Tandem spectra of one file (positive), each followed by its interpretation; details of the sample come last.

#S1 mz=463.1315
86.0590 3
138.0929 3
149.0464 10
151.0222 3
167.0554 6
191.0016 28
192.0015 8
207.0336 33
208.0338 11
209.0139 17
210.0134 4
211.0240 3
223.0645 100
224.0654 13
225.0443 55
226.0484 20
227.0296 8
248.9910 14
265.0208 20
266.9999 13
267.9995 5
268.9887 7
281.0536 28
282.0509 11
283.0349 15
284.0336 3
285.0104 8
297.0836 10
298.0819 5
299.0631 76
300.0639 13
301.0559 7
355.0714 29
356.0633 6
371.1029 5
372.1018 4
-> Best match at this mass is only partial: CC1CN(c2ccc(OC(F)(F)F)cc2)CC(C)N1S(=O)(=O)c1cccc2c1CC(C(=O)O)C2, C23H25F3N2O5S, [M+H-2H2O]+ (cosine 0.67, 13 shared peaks). RT = 213 s

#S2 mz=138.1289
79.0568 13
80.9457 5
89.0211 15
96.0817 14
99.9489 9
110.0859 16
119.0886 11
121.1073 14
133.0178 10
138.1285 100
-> Ion formula probably C9H16N+. A better scan would help confirm this. RT = 208 s

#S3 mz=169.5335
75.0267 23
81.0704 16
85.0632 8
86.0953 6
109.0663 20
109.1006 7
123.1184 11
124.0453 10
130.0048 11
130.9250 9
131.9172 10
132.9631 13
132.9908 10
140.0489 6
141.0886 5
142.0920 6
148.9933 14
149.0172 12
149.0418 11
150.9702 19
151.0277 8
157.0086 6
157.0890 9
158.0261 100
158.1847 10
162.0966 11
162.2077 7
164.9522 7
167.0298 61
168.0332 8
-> Unknown. RT = 213 s

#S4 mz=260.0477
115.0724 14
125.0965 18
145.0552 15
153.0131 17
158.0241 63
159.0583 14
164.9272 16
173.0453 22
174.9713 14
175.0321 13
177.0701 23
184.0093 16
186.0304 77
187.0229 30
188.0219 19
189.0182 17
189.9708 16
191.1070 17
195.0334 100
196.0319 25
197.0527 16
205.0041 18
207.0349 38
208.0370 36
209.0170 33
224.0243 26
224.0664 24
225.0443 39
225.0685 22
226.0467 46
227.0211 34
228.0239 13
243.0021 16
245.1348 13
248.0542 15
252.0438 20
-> Precursor loses CH2O2 + H2O to 196.0319. RT = 222 s

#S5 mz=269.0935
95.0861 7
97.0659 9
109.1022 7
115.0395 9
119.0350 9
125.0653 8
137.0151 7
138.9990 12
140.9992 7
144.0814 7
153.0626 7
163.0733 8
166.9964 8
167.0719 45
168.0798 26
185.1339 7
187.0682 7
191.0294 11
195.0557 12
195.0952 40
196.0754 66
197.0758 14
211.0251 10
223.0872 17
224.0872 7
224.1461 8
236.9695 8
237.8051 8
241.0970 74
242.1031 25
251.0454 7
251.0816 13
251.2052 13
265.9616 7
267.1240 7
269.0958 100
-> Precursor loses CH2O2 to 223.0872. By mass alone: 144.0814 C10H10N+, 115.0395 C5H7O3+, 109.1022 C8H13+, 97.0659 C6H9O+, 95.0861 C7H11+. RT = 215 s

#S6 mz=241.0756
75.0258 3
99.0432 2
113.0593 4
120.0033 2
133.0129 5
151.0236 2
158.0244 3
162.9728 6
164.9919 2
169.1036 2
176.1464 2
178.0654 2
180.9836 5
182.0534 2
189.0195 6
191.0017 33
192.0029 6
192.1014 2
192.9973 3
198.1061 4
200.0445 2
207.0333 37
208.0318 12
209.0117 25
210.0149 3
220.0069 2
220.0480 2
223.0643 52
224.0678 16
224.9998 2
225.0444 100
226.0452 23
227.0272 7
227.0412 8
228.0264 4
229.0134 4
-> Likely siloxane background ion. Estimated probability 0.95. RT = 214 s

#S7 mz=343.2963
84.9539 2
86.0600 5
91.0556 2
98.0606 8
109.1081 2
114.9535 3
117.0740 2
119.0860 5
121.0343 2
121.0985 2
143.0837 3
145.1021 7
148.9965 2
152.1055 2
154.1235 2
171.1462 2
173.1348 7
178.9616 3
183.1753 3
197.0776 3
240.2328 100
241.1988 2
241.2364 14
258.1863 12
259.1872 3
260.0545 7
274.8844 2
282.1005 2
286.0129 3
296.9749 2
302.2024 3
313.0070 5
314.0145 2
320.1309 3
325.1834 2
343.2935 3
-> Composition C19H39N2O3+; not identified further. A better scan would help confirm this. Estimated probability 0.96. RT = 216 s.
Peaks: 86.0600 = C4H8NO+; 98.0606 = C5H8NO+; 119.0860 = C9H11+; 145.1021 = C11H13+; 240.2328 = C15H30NO+; 343.2935 = C19H39N2O3+ (precursor)

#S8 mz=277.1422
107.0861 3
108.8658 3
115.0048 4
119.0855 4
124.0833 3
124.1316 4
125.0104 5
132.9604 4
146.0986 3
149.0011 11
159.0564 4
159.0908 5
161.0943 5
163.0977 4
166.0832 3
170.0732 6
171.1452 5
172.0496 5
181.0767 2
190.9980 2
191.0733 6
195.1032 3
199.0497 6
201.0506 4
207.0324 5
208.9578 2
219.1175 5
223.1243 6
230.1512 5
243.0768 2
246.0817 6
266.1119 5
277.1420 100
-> Ion formula probably C14H22NaO4+. This ion alone may not settle the call. RT = 214 s

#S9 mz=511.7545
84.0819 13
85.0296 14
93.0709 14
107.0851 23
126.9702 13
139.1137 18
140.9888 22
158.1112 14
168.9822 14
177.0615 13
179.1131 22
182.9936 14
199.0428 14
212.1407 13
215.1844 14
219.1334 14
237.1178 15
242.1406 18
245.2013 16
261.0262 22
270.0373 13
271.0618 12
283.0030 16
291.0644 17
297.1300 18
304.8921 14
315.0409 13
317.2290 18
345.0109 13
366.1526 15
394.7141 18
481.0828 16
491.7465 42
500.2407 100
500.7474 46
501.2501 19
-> Precursor loses HF to 491.7465. By mass alone: 107.0851 C8H11+, 93.0709 C7H9+, 85.0296 C4H5O2+, 84.0819 C5H10N+. RT = 221 s

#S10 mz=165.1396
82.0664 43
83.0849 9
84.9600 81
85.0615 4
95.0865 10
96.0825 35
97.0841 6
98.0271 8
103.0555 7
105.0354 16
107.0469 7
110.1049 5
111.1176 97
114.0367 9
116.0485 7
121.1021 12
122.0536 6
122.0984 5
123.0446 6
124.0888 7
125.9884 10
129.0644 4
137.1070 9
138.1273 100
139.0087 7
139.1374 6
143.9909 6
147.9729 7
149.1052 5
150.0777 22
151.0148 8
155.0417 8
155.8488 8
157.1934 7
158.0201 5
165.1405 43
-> Likely formula C10H16N2 ([M+H]+, ion C10H17N2+). A better scan would help confirm this. Estimated probability 0.89. RT = 208 s.
Peaks: 83.0849 = C6H11+; 95.0865 = C7H11+; 111.1176 = C8H15+; 121.1021 = C9H13+; 137.1070 = C8H13N2+; 138.1273 = C9H16N+; 165.1405 = C10H17N2+ (precursor)
Chance of each structure for C10H16N2 [M+H]+: 2,5-diisocyano-2,5-dimethylhexane, [C-]#[N+]C(C)(C)CCC(C)(C)[N+]#[C-] 30%; 1,8-diisocyanooctane, [C-]#[N+]CCCCCCCC[N+]#[C-] 14%; 2,2,5,5-tetramethylhexanedinitrile, CC(C)(C#N)CCC(C)(C)C#N 10%; 2,5-diisocyano-2,4-dimethylhexane, [C-]#[N+]C(C)C(C)CC(C)(C)[N+]#[C-] 5%; not listed 41%

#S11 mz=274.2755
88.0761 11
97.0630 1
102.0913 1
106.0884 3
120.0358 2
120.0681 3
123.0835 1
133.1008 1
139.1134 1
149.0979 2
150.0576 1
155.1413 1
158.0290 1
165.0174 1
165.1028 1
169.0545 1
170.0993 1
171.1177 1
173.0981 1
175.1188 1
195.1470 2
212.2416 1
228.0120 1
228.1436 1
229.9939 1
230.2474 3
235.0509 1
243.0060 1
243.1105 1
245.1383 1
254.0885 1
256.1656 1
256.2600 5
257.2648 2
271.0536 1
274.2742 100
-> Ion formula probably C16H36NO2+. RT = 217 s

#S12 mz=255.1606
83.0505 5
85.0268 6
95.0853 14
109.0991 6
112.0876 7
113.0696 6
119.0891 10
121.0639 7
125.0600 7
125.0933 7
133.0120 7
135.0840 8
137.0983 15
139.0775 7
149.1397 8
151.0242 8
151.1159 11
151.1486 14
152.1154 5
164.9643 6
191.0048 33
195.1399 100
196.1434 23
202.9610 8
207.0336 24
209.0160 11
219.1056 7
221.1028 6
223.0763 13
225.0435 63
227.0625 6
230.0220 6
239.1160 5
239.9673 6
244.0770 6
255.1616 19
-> Ion formula probably C14H23O4+. A better scan would help confirm this. Much of the strong signal is not assigned to this ion. RT = 214 s

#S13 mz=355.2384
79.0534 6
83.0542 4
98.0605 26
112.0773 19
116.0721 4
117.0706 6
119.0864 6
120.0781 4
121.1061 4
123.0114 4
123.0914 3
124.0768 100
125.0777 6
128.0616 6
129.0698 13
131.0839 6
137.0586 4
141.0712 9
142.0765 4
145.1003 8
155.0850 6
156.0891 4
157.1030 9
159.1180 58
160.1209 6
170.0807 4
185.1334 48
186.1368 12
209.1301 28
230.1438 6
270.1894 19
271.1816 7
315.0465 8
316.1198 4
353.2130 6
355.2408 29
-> Ion formula probably C22H31N2O2+. Estimated probability 0.77. RT = 219 s.
Peaks: 79.0534 = C6H7+; 98.0605 = C5H8NO+; 117.0706 = C9H9+; 119.0864 = C9H11+; 124.0768 = C7H10NO+; 129.0698 = C10H9+; 155.0850 = C12H11+; 159.1180 = C12H15+; 185.1334 = C14H17+; 209.1301 = C11H17N2O2+; 271.1816 = C17H23N2O+; 355.2408 = C22H31N2O2+ (precursor)

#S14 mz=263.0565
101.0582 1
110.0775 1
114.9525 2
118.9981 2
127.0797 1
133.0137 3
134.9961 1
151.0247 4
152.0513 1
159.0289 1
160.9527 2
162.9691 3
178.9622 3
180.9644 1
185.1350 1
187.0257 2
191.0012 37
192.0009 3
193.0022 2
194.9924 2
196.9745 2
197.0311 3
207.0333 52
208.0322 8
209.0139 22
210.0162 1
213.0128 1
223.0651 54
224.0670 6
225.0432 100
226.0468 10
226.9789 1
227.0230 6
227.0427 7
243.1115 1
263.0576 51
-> Likely siloxane background ion. Estimated probability 0.95. RT = 210 s

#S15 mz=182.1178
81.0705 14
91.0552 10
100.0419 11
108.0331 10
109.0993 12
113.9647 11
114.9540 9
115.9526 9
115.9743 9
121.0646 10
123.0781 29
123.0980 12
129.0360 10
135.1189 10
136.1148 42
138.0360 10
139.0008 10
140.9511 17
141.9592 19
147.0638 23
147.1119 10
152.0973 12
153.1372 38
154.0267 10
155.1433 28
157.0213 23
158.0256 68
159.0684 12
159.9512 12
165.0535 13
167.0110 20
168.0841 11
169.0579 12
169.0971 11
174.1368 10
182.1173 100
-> Ion formula probably C10H16NO2+. Much of the strong signal is not assigned to this ion. RT = 209 s

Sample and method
Source: Eggerthella lenta
MS platform: maXis
Preparation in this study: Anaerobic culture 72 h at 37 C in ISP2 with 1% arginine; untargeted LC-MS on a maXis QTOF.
Run details: method: maXis; setting: anaerobic, 37 C; strain: AB8n2; time: 72 h; medium: ISP2 with 1% arginine
Project: UCSF E lenta cultures of 30 isolates
